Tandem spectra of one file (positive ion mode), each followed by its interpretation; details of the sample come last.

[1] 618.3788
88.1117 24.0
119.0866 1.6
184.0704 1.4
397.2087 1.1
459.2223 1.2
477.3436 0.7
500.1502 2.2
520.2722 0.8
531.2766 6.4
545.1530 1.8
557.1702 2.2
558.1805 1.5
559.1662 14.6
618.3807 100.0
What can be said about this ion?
Fragments with one fitting formula: 119.0866 C9H11+, 88.1117 C5H14N+. RT = 2.6 min

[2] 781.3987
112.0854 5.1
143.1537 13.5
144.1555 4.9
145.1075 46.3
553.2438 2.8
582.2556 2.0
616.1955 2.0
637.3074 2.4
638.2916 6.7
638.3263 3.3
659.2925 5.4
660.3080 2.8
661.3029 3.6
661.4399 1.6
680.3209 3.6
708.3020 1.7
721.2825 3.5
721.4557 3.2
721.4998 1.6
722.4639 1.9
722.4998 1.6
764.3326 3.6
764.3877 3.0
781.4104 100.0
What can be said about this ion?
Fragments with one fitting formula: 145.1075 C5H13N4O+, 143.1537 C8H19N2+. RT = 2.7 min

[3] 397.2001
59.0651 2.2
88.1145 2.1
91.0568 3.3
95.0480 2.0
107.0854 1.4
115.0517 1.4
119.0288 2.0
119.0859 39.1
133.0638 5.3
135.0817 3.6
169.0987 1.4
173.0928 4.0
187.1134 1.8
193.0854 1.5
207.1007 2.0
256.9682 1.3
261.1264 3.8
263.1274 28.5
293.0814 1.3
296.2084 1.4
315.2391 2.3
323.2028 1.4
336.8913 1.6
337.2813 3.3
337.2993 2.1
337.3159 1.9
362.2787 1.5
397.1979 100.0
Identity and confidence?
Composition C24H29O5+; not identified further. (p = 0.94). RT = 2.8 min.
Peak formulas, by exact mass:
397.1979 = C24H29O5+ precursor
263.1274 = C15H19O4+
261.1264 = C19H17O+
207.1007 = C12H15O3+
187.1134 = C13H15O+
135.0817 = C9H11O+
133.0638 = C9H9O+
119.0859 = C9H11+
95.0480 = C6H7O+
Chance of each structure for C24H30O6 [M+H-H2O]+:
Dimethyldibenzylidene sorbitol, Cc1ccc(C2OC3COC(c4ccc(C)c(C)c4)OC3C(C(O)CO)O2)cc1C: 21%
Cc1ccc(C)c(C2OC3COC(c4cc(C)ccc4C)OC3C(C(O)CO)O2)c1: 4%
other: 75%

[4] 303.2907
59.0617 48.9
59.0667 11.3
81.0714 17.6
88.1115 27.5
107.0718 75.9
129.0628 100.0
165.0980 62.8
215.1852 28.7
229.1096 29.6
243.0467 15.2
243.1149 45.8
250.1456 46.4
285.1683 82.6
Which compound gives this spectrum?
Fragments with one fitting formula: 88.1115 C5H14N+, 59.0617 C2H7N2+. RT = 2.8 min

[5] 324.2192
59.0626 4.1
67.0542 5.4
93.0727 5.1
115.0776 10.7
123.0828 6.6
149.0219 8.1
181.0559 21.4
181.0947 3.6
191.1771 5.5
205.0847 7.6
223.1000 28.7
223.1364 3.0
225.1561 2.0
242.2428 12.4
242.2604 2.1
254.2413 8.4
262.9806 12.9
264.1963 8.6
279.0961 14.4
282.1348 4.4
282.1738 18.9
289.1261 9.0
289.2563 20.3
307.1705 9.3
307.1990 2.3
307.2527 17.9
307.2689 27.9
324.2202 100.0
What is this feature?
Losses from the precursor: C3H6 to 282.1738. Fragments with one fitting formula: 67.0542 C5H7+. RT = 2.8 min

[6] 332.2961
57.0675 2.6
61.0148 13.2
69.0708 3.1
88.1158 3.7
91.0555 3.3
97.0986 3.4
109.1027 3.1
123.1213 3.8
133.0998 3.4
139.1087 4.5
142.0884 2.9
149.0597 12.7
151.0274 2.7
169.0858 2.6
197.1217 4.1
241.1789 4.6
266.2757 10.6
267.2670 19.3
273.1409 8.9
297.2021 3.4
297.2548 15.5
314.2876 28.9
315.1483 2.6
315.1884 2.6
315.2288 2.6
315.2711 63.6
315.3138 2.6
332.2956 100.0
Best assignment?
Best ion formula, uncertain: C22H38NO+. RT = 2.9 min

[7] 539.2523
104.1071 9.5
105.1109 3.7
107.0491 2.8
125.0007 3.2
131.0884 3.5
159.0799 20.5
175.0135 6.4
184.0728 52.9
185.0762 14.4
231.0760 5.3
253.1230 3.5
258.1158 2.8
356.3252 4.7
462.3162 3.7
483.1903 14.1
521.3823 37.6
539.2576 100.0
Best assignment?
Losses from the precursor: C4H8 to 483.1903. Fragments with one fitting formula: 104.1071 C5H14NO+. Often a marker: 104.1071 (choline); isomers are possible. RT = 2.9 min

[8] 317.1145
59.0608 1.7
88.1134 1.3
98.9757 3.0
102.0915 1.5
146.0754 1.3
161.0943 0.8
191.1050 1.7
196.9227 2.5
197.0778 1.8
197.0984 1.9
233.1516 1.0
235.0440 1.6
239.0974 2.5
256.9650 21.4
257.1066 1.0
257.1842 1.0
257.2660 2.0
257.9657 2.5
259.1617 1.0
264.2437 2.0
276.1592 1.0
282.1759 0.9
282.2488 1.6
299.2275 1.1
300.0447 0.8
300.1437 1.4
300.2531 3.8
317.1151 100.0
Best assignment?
Fragments with one fitting formula: 88.1134 C5H14N+, 59.0608 C2H7N2+. RT = 2.9 min

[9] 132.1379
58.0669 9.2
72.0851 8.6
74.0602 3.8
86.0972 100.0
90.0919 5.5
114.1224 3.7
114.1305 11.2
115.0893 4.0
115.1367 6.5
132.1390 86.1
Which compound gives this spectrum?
Best ion formula, uncertain: C7H18NO+. The call may need more than this one scan. (p = 0.74). RT = 3.1 min.
Peak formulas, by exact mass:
132.1390 = C7H18NO+ precursor
90.0919 = C4H12NO+
86.0972 = C5H12N+

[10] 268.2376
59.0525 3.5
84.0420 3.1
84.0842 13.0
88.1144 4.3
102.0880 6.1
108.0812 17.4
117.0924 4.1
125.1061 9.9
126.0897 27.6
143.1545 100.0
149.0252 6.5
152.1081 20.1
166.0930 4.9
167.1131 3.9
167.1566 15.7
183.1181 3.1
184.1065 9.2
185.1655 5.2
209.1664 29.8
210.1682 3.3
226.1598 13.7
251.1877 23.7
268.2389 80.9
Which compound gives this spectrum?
Fragments with one fitting formula: 152.1081 C9H14NO+, 143.1545 C8H19N2+, 108.0812 C7H10N+. Ranked ion formulas (unconfirmed): C15H30N3O+ (score 0.18, explains 42%). RT = 3.1 min

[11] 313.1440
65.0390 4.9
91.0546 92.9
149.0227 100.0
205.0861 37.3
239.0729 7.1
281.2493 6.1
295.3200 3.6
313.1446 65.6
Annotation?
Tentatively Benzyl butyl phthalate, CCCCOC(=O)c1ccccc1C(=O)OCc1ccccc1 or a related isomer (C19H20O4, [M+H]+). Class: Benzene and substituted derivatives. (p = 0.52). RT = 3.2 min.
Peak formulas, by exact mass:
313.1446 = C19H21O4+ precursor
205.0861 = C12H13O3+
149.0227 = C8H5O3+
91.0546 = C7H7+
65.0390 = C5H5+
Chance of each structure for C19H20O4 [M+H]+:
Benzyl butyl phthalate, CCCCOC(=O)c1ccccc1C(=O)OCc1ccccc1: 52%
other: 48%

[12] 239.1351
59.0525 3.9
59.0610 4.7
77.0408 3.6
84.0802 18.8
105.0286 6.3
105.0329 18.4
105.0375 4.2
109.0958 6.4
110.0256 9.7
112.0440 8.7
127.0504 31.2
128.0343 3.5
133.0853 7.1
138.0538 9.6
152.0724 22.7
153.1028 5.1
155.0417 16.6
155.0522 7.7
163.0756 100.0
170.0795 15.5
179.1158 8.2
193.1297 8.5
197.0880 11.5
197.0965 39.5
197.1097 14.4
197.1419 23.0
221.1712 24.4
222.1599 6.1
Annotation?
Losses from the precursor: C3H6 to 197.0880. Fragments with one fitting formula: 84.0802 C5H10N+. Often a marker: 84.0802 (lysine or pipecolate immonium); isomers are possible. RT = 3.2 min

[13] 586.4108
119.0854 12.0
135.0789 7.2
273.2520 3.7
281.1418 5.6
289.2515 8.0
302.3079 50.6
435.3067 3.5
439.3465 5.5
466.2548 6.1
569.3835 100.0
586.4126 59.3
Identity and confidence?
Losses from the precursor: NH3 to 569.3835. Fragments with one fitting formula: 119.0854 C9H11+. RT = 3.2 min

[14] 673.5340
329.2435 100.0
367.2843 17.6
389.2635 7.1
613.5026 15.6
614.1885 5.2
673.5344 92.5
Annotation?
Ranked ion formulas (unconfirmed): C37H73N2O8+ (score 0.11, explains 84%). RT = 3.3 min

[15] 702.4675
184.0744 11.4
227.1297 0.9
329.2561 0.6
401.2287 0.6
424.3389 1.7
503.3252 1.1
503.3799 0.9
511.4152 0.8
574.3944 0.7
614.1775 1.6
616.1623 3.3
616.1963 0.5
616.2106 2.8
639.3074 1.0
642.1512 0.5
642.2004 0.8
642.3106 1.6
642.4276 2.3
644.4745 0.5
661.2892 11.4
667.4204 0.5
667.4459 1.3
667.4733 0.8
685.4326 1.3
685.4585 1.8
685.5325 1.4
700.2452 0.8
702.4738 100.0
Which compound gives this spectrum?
Best ion formula, uncertain: C37H69NO9P+. RT = 3.3 min

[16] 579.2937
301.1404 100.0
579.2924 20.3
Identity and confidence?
Composition C32H44NaO8+; not identified further. This scan alone may not settle the call. (p = 0.91). RT = 3.4 min.
Peak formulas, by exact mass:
579.2924 = C32H44NaO8+ precursor
301.1404 = C16H22NaO4+

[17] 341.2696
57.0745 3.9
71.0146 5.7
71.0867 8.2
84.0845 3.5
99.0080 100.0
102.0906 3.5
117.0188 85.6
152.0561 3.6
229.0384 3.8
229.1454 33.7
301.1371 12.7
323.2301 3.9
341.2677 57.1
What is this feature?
[M+H]+ of C20H36O4, probably Bis(2-ethylhexyl), CCCCC(CC)COC(=O)C=CC(=O)OCC(CC)CCCC. (p = 0.79). RT = 3.4 min.
Peak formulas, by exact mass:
341.2677 = C20H37O4+ precursor
229.1454 = C12H21O4+ (*OC(=O)C=CC(=O)OCC(CC)CCCC)
117.0188 = C4H5O4+
99.0080 = C4H3O3+
71.0867 = C5H11+
Chance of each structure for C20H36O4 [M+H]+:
Bis(2-ethylhexyl), CCCCC(CC)COC(=O)C=CC(=O)OCC(CC)CCCC: 79%
other: 21%

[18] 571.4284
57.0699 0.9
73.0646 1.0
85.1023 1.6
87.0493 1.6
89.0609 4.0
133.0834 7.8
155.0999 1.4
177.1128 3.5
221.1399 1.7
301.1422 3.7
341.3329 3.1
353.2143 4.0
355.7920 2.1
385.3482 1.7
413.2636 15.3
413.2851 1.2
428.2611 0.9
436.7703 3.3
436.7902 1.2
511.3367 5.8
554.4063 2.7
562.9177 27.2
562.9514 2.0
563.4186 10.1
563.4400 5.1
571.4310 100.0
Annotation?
Fragments with one fitting formula: 89.0609 C4H9O2+, 85.1023 C6H13+. RT = 3.7 min

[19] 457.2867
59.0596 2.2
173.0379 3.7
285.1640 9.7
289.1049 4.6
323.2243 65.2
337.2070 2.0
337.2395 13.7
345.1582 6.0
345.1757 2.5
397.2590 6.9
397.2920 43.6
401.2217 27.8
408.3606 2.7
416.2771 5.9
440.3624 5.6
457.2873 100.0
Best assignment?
Ranked ion formulas (unconfirmed): C23H41N2O7+ (score 0.12, explains 69%). RT = 3.7 min

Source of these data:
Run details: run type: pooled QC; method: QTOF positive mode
Dataset: Metabolomics Workbench ST000683 - GNPS - Untargeted Lipidomics for hepatic lipid profile wild type versus knockout
